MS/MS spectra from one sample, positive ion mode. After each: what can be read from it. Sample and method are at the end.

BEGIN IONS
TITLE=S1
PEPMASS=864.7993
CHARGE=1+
563.544 8
565.521 100 C36H69O4+
577.519 63 C37H69O4+
591.548 80
605.548 4 C39H73O4+
847.730 9
END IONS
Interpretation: Ion formula probably C54H106NO6+. Eluted at 28.2 min.

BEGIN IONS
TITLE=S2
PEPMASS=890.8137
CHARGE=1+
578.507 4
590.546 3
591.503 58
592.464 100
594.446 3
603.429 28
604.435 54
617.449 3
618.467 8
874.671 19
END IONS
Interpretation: Ion formula probably C56H108NO6+. Some main peaks are unassigned, so the spectrum may be mixed. Eluted at 28.2 min.

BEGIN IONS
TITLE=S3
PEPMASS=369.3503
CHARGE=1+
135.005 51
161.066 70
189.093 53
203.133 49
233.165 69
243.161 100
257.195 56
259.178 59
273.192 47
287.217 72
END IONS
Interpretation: The ion is C27H45+. A better scan would help confirm this. Some main peaks are unassigned, so the spectrum may be mixed. Eluted at 28.2 min.

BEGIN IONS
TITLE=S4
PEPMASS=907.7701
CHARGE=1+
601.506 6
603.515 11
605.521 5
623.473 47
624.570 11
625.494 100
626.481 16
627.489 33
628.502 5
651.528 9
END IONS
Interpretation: The ion is C57H104NaO6+. A better scan would help confirm this. Some main peaks are unassigned, so the spectrum may be mixed. Eluted at 28.2 min.

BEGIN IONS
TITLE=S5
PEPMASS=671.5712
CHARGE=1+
135.117 4
147.117 7 C11H15+
149.132 4
161.132 6 C12H17+
175.148 3
303.229 100 C18H32NaO2+
369.351 19 C27H45+
671.573 87 C45H76NaO2+ (precursor)
END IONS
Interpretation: Tentatively the lipid CE 18:2 (C45H76O2, [M+Na]+). (p = 0.58). Eluted at 28.3 min.

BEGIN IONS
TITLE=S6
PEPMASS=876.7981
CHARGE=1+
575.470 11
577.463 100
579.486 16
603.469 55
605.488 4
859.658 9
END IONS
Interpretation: Ion formula probably C55H106NO6+. A better scan would help confirm this. Some main peaks are unassigned, so the spectrum may be mixed. Eluted at 28.3 min.

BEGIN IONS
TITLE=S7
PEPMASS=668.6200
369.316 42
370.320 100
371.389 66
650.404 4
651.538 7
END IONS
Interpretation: Ion formula probably C41H82NO5+. A better scan would help confirm this. Some main peaks are unassigned, so the spectrum may be mixed. Eluted at 28.3 min.

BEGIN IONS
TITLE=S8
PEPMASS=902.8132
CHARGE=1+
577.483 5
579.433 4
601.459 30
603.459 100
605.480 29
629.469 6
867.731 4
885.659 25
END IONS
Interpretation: Ion formula probably C57H108NO6+. Some main peaks are unassigned, so the spectrum may be mixed. Eluted at 28.3 min.

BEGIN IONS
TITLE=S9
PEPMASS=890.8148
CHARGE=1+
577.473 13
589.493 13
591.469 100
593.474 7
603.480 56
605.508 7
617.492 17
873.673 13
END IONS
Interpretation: The ion is C56H108NO6+. A better scan would help confirm this. Some main peaks are unassigned, so the spectrum may be mixed. Eluted at 28.3 min.

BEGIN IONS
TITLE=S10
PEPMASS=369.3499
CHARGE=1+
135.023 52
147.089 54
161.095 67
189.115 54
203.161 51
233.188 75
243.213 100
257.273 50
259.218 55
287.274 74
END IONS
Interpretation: The ion is C27H45+. A better scan would help confirm this. Some main peaks are unassigned, so the spectrum may be mixed. Eluted at 28.4 min.

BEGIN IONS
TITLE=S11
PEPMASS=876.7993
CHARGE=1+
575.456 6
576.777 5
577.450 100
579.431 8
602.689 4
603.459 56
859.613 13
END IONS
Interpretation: Ion formula probably C55H106NO6+. A better scan would help confirm this. Some main peaks are unassigned, so the spectrum may be mixed. Eluted at 28.5 min.

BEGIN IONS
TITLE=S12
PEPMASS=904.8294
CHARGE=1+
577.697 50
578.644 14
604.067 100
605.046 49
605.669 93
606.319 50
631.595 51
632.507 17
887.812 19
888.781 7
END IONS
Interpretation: Ion formula probably C57H110NO6+. Eluted at 28.5 min.

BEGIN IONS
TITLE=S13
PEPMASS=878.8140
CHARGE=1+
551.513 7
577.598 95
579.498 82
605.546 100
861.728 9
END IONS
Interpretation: The ion is C55H108NO6+. Eluted at 28.5 min.

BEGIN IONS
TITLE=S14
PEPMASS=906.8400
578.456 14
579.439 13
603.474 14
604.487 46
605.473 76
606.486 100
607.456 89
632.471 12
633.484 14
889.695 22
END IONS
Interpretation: Ion formula probably C57H110NO6+. The selected precursor is its M+2 isotope peak. Eluted at 28.5 min.

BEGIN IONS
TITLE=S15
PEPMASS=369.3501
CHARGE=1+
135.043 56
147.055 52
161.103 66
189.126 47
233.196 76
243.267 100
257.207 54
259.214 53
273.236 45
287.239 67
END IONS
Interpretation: The ion is C27H45+. A better scan would help confirm this. Some main peaks are unassigned, so the spectrum may be mixed. Eluted at 28.5 min.

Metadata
Acquired on: LTQ Velos ETD
Study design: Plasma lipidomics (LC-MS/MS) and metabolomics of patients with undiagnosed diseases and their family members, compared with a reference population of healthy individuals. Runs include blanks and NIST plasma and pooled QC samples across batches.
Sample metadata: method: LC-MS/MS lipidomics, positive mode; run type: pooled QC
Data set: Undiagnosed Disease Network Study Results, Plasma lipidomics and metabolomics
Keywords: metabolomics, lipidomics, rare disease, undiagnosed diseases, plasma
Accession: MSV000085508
